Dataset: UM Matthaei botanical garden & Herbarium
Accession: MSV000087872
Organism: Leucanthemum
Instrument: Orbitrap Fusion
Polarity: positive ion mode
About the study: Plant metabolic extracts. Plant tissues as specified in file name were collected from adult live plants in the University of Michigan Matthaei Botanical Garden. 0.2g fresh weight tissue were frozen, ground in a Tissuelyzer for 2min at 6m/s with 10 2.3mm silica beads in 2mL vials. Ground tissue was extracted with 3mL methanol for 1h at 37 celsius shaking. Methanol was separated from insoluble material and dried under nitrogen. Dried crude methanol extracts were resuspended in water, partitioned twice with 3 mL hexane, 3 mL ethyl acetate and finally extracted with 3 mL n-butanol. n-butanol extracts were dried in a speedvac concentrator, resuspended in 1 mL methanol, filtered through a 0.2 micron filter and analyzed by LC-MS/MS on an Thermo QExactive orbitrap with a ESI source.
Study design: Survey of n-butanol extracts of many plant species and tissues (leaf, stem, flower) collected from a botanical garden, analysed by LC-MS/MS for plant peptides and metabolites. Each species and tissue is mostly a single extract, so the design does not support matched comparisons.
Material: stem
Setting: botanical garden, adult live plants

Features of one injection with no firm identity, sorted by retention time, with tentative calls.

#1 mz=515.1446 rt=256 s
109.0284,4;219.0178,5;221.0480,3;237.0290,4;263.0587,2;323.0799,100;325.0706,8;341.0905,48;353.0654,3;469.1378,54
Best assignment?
Neutral losses: CH2O2 to 469.1378. Candidate ion formulas, none certain: C20H27N4O10S+ (98% of fragment height). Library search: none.

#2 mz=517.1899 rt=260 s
191.0672,6 C9H12NaO3+;229.0677,3;317.0841,96 C11H18NaO9+;333.0808,2;335.0969,2;427.1216,3;441.1364,46 C18H26NaO11+;442.1457,3;457.1314,23 C18H26NaO12+;474.1347,2;485.1630,94 C20H30NaO12+;499.1779,2;500.1849,3;517.1876,100 C21H34NaO13+ precursor
What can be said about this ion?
Likely formula C21H34O13 ([M+Na]+, ion C21H34NaO13+). A better scan would help confirm this. (p = 0.89)

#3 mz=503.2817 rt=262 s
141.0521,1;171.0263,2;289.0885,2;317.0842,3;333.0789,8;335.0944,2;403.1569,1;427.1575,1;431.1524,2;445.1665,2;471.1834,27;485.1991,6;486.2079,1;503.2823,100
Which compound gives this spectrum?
Tentative composition C23H44NaO10+. This ion alone may not settle the call.

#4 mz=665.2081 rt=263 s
109.0287,7 C6H5O2+;167.0703,100 C9H11O3+;173.0598,10 C11H9O2+;181.0501,25 C9H9O4+;205.0860,7 C12H13O3+;217.0877,7;233.0815,15 C13H13O4+;235.0963,14 C13H15O4+;367.1191,5 C21H19O6+;383.1472,6;387.1431,52 C21H23O7+;399.1419,8;417.1537,70 C22H25O8+;665.2051,35 C31H37O16+ precursor
Annotation?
Likely formula C31H36O16 ([M+H]+, ion C31H37O16+). (p = 0.71)

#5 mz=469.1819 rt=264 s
81.0341,27 C5H5O+;99.0445,11 C5H7O2+;109.0285,15 C6H5O2+;191.0814,96 C10H11N2O2+;289.1175,32 C15H17N2O4+;307.1287,100 C15H19N2O5+;325.1393,91 C15H21N2O6+;331.1290,24 C17H19N2O5+;349.1389,30 C17H21N2O6+;389.1713,11 C20H25N2O6+;397.1390,14 C21H21N2O6+;415.1490,29 C21H23N2O7+;433.1616,33 C21H25N2O8+;451.1713,31 C21H27N2O9+
What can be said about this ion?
Tentative composition C21H29N2O10+. (p = 0.85)

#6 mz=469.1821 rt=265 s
81.0341,14 C5H5O+;83.0496,7 C5H7O+;109.0287,8 C6H5O2+;191.0814,61 C10H11N2O2+;289.1179,23 C15H17N2O4+;307.1288,100 C15H19N2O5+;325.1392,89 C15H21N2O6+;331.1285,21 C17H19N2O5+;349.1394,16 C17H21N2O6+;389.1708,8 C20H25N2O6+;397.1388,17 C21H21N2O6+;415.1496,26 C21H23N2O7+;433.1606,25 C21H25N2O8+;451.1703,22 C21H27N2O9+
What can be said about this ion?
Tentative composition C21H29N2O10+. (p = 0.85)

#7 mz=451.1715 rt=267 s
81.0340,35 C5H5O+;99.0445,12 C5H7O2+;109.0288,15 C6H5O2+;191.0814,100 C10H11N2O2+;271.1079,11 C15H15N2O3+;289.1180,35 C15H17N2O4+;307.1287,85 C15H19N2O5+;325.1391,42 C15H21N2O6+;331.1291,33 C17H19N2O5+;349.1388,22 C17H21N2O6+;397.1356,17 C18H23NO9+•;415.1485,19 C21H23N2O7+;433.1581,14;451.1705,35 C21H27N2O9+ precursor
Annotation?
Tentative composition C21H27N2O9+. This ion alone may not settle the call. (p = 0.83)

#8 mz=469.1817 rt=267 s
81.0341,12 C5H5O+;83.0496,8 C5H7O+;191.0815,53 C10H11N2O2+;289.1181,21 C15H17N2O4+;307.1284,91 C15H19N2O5+;325.1392,100 C15H21N2O6+;331.1295,19 C17H19N2O5+;349.1393,17 C17H21N2O6+;371.1604,7 C20H23N2O5+;389.1683,10 C17H27NO9+•;397.1400,14 C21H21N2O6+;415.1500,23 C21H23N2O7+;433.1607,27 C21H25N2O8+;451.1698,21 C21H27N2O9+
Best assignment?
Tentative composition C21H29N2O10+. (p = 0.85)

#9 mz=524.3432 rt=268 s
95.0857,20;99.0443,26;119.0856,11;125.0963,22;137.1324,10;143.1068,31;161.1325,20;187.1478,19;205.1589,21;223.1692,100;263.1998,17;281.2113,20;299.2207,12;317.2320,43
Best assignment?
Candidate ion formulas, none certain: C25H50NO10+ (100% of fragment height). If right, neutral C25H46O10, [M+NH4]+. Assuming C25H50NO10+: assigned ions: 317.2320 C17H33O5+, 299.2207 C17H31O4+, 281.2113 C17H29O3+, 263.1998 C17H27O2+, 223.1692 C14H23O2+, 205.1589 C14H21O+, 187.1478 C14H19+, 161.1325 C12H17+, 143.1068 C8H15O2+, 137.1324 C10H17+, 125.0963 C8H13O+, 119.0856 C9H11+, 99.0443 C5H7O2+, 95.0857 C7H11+. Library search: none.

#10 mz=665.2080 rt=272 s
127.0395,6 C6H7O3+;167.0702,100 C9H11O3+;173.0608,9 C11H9O2+;181.0491,30 C9H9O4+;233.0806,29 C13H13O4+;235.0954,12;336.1173,8;336.1516,13 C25H20O+•;336.1909,8;336.2424,6;387.1425,46 C21H23O7+;399.1431,10 C22H23O7+;417.1546,74 C22H25O8+;665.2040,33 C31H37O16+ precursor
Best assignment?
Likely formula C31H36O16 ([M+H]+, ion C31H37O16+). Likely class: Lignan glycosides. (p = 0.70)

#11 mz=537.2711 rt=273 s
70.0658,52 C4H8N+;115.0869,23 C5H11N2O+;120.0810,100 C8H10N+;121.0841,25;138.1276,16 C9H16N+;202.1224,16 C13H16NO+;209.1283,15 C11H17N2O2+;248.1282,39 C14H18NO3+;249.1315,42;396.2004,33 C18H28N4O6+•;441.2217,14;468.2117,16 C25H30N3O6+;469.2166,93;510.2795,51
Annotation?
Tentative composition C29H37N4O6+. (p = 0.58)

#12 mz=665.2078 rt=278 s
127.0391,7 C6H7O3+;167.0703,100 C9H11O3+;173.0600,10 C11H9O2+;181.0495,26 C9H9O4+;205.0859,6 C12H13O3+;207.0657,5 C11H11O4+;233.0811,18 C13H13O4+;235.0966,10 C13H15O4+;263.0901,5;387.1440,41 C21H23O7+;395.1486,6 C23H23O6+;399.1438,11 C22H23O7+;417.1544,56 C22H25O8+;665.2081,33 C31H37O16+ precursor
Best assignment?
Likely formula C31H36O16 ([M+H]+, ion C31H37O16+). Likely class: Lignan glycosides. (p = 0.70)

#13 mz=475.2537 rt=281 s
85.0289,6 C4H5O2+;95.0862,6 C7H11+;119.0854,6 C9H11+;121.1014,5 C9H13+;125.0603,5 C7H9O2+;133.1011,5 C10H13+;137.0960,7 C9H13O+;179.1063,10 C11H15O2+;219.1379,7 C14H19O2+;237.1482,7 C14H21O3+;261.1591,5;277.1791,10 C17H25O3+;295.1901,100 C17H27O4+;313.2007,13 C17H29O5+
Which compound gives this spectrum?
Likely formula C23H38O10 ([M+H]+, ion C23H39O10+). (p = 0.73)

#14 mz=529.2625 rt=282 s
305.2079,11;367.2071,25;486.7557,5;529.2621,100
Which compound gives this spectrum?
The ion is C24H42NaO11+. A better scan would help confirm this.

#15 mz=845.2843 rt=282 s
74.0278,6;82.9239,6;205.0476,11 C9H10NaO4+;336.1440,15;336.1809,14;381.1155,16 C16H22NaO9+;395.1323,12;455.1316,8 C22H24NaO9+;456.1389,12 C22H25NaO9+•;647.9543,8;683.2348,41;700.3362,7;845.2820,100 C39H50NaO19+ precursor
What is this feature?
Tentative composition C39H50NaO19+. (p = 0.64)

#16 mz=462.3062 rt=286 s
85.0653,19 C5H9O+;107.0856,15 C8H11+;111.0806,18 C7H11O+;133.1006,10 C10H13+;149.1325,10 C11H17+;159.1169,14 C12H15+;161.1321,42 C12H17+;189.1635,44 C14H21+;201.1638,51 C15H21+;207.1742,100 C14H23O+;219.1746,27 C15H23O+;225.1846,80 C14H25O2+;255.1956,38 C15H27O3+;462.3049,14 C23H44NO8+ precursor
Identity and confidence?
Likely formula C23H40O8 ([M+NH4]+, ion C23H44NO8+). (p = 0.72)

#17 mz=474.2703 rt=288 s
71.0135,31 C3H3O2+;81.0342,30 C5H5O+;81.0704,41 C6H9+;91.0546,46 C7H7+;93.0705,43 C7H9+;105.0701,29 C8H9+;117.0699,49 C9H9+;119.0856,61 C9H11+;129.0698,34 C10H9+;131.0855,100 C10H11+;133.1010,38 C10H13+;145.1010,33 C11H13+;155.0854,36 C12H11+;157.1011,30 C12H13+
What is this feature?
Tentative composition C23H40NO9+. A better scan would help confirm this. (p = 0.83)

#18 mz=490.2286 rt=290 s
71.0498,58 C4H7O+;83.0496,6 C5H7O+;85.0290,100 C4H5O2+;97.0648,5 C6H9O+;127.0390,6 C6H7O3+;129.0546,81 C6H9O3+;145.0495,7 C6H9O4+;147.0652,27 C6H11O4+;164.0917,10 C6H14NO4+;165.0908,16 C10H13O2+;185.0818,6 C9H13O4+;197.0810,95 C10H13O4+;261.1123,7 C15H17O4+;293.1381,33 C16H21O5+
Best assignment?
[M+NH4]+ of C22H32O11; a weak lead is Eugenol rutinoside, C=CCc1ccc(OC2OC(COC3OC(C)C(O)C(O)C3O)C(O)C(O)C2O)c(OC)c1 or something close to it. (p = 0.52).
Ranked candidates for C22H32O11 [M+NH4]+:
  Eugenol rutinoside, C=CCc1ccc(OC2OC(COC3OC(C)C(O)C(O)C3O)C(O)C(O)C2O)c(OC)c1: 35%
  other: 65%

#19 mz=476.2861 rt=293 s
67.0549,31 C5H7+;71.0134,78 C3H3O2+;81.0704,54 C6H9+;93.0703,52 C7H9+;95.0860,84 C7H11+;105.0704,29 C8H9+;119.0856,36 C9H11+;133.1014,40 C10H13+;135.1168,100 C10H15+;139.1116,45 C9H15O+;159.1170,31 C12H15+;185.1324,53 C14H17+;203.1429,52 C14H19O+;221.1534,50 C14H21O2+
Best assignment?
Likely formula C23H38O9 ([M+NH4]+, ion C23H42NO9+). A better scan would help confirm this. (p = 0.89)

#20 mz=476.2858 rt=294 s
67.0549,31 C5H7+;71.0135,63 C3H3O2+;81.0705,62 C6H9+;85.0290,42 C4H5O2+;93.0704,49 C7H9+;95.0859,89 C7H11+;119.0858,53 C9H11+;133.1012,36 C10H13+;135.1168,100 C10H15+;139.1117,38 C9H15O+;159.1174,35 C12H15+;185.1328,43 C14H17+;203.1431,50 C14H19O+;221.1534,36 C14H21O2+
Which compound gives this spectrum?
Likely formula C23H38O9 ([M+NH4]+, ion C23H42NO9+). A better scan would help confirm this. (p = 0.88)

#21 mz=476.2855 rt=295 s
71.0134,49 C3H3O2+;81.0705,55 C6H9+;93.0703,50 C7H9+;95.0860,69 C7H11+;109.1014,32 C8H13+;119.0856,35 C9H11+;121.1014,31 C9H13+;131.0853,37 C10H11+;133.1013,43 C10H13+;135.1168,100 C10H15+;159.1171,32 C12H15+;185.1330,42 C14H17+;203.1430,36 C14H19O+;221.1536,43 C14H21O2+
Best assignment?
Likely formula C23H38O9 ([M+NH4]+, ion C23H42NO9+). A better scan would help confirm this. (p = 0.84)

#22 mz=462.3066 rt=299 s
71.0498,10 C4H7O+;81.0704,9 C6H9+;85.0291,5 C4H5O2+;85.0653,95 C5H9O+;93.0703,74 C7H9+;105.0701,3;107.0858,36 C8H11+;109.1012,3;121.1013,8 C9H13+;135.1169,100 C10H15+;145.0497,7 C6H9O4+;149.1326,21 C11H17+;151.1118,5 C10H15O+;163.0596,4 C6H11O5+
Best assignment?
Likely formula C23H40O8 ([M+NH4]+, ion C23H44NO8+). (p = 0.86)

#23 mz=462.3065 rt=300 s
70.9099,6;71.0498,6 C4H7O+;85.0652,74 C5H9O+;93.0704,56 C7H9+;107.0859,30 C8H11+;133.1012,30 C10H13+;135.1169,100 C10H15+;147.1165,7 C11H15+;149.1323,18 C11H17+;151.1114,10 C10H15O+;196.8425,8;298.0336,7;354.1041,7
Best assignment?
Likely formula C23H40O8 ([M+NH4]+, ion C23H44NO8+). (p = 0.84)

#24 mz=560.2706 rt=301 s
79.0548,26 C6H7+;81.0341,26 C5H5O+;81.0704,27 C6H9+;85.0289,25 C4H5O2+;91.0547,50 C7H7+;93.0703,35 C7H9+;105.0186,28 C3H5O4+;105.0702,30 C8H9+;117.0701,31 C9H9+;119.0855,31 C9H11+;127.0389,41 C6H7O3+;131.0856,69 C10H11+;133.1011,29 C10H13+;136.0617,100
Best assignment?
Likely formula C26H38O12 ([M+NH4]+, ion C26H42NO12+). (p = 0.96)

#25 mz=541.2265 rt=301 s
141.0518,5 C5H10NaO3+;177.0888,10 C9H14NaO2+;243.0469,16 C8H12NaO7+;271.0435,7 C9H12NaO8+;275.1629,5 C15H24NaO3+;287.0372,100 C9H12NaO9+;289.0528,25 C9H14NaO9+;336.1588,8;336.1922,7;379.2100,8;399.1258,11 C16H24NaO10+;425.1414,59 C18H26NaO10+;523.2142,7 C24H36NaO11+;541.2211,23 C24H38NaO12+ precursor
What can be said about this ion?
Likely formula C24H38O12 ([M+Na]+, ion C24H38NaO12+). A better scan would help confirm this. (p = 0.91)

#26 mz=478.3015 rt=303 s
71.0134,29 C3H3O2+;81.0704,43 C6H9+;85.0289,18 C4H5O2+;95.0859,41 C7H11+;99.0444,35 C5H7O2+;121.1013,14 C9H13+;123.1168,41 C9H15+;135.1168,24 C10H15+;137.1323,20 C10H17+;141.1273,17 C9H17O+;161.1324,47 C12H17+;187.1479,33 C14H19+;205.1587,27 C14H21O+;223.1691,100 C14H23O2+
What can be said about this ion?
Likely formula C23H40O9 ([M+NH4]+, ion C23H44NO9+). A better scan would help confirm this. (p = 0.82)

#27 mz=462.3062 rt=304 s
69.0705,3;85.0653,100 C5H9O+;93.0703,8 C7H9+;107.0857,11 C8H11+;121.1013,6 C9H13+;133.1011,13 C10H13+;135.1167,3;145.0494,2;149.1324,48 C11H17+
Best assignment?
Likely formula C23H40O8 ([M+NH4]+, ion C23H44NO8+). (p = 0.77)

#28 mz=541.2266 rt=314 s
82.9005,4;127.0396,3;240.8334,3;245.0628,5 C8H14NaO7+;271.0412,4;275.1613,7 C15H24NaO3+;287.0374,25 C9H12NaO9+;289.0529,52 C9H14NaO9+;336.1716,5;336.2070,7;381.1513,5 C17H26NaO8+;425.1416,100 C18H26NaO10+;523.2144,4 C24H36NaO11+;541.2247,36 C24H38NaO12+ precursor
Annotation?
Likely formula C24H38O12 ([M+Na]+, ion C24H38NaO12+). A better scan would help confirm this. (p = 0.91)

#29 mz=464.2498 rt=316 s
69.0342,18 C4H5O+;73.0290,47 C3H5O2+;85.0290,62 C4H5O2+;93.0704,58 C7H9+;97.0287,38 C5H5O2+;107.0860,58 C8H11+;115.0390,31 C5H7O3+;127.0391,36 C6H7O3+;133.0497,46 C5H9O4+;135.1168,100 C10H15+;145.0495,49 C6H9O4+;163.0604,17 C6H11O5+;241.0684,10;259.0804,14 C11H15O7+
Best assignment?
[M+NH4]+ of C21H34O10; a weak lead is CC1(C)C2C=C(COC3OC(COC4OCC(O)(CO)C4O)C(O)C(O)C3O)CC1C2 or something close to it. (p = 0.51).
Ranked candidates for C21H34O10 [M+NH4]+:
  CC1(C)C2CC=C(COC3OC(COC4OCC(O)(CO)C4O)C(O)C(O)C3O)C1C2: 7%
  CC1(C)C2CC=C(COC3OC(COC4OC(CO)C(O)C4O)C(O)C(O)C3O)C1C2: 6%
  CC1(C)C2C=C(COC3OC(COC4OCC(O)(CO)C4O)C(O)C(O)C3O)CC1C2: 6%
  CC1(C)C2CC=C(COC3OC(COC4OCC(O)C(O)C4O)C(O)C(O)C3O)C1C2: 5%
  other: 76%
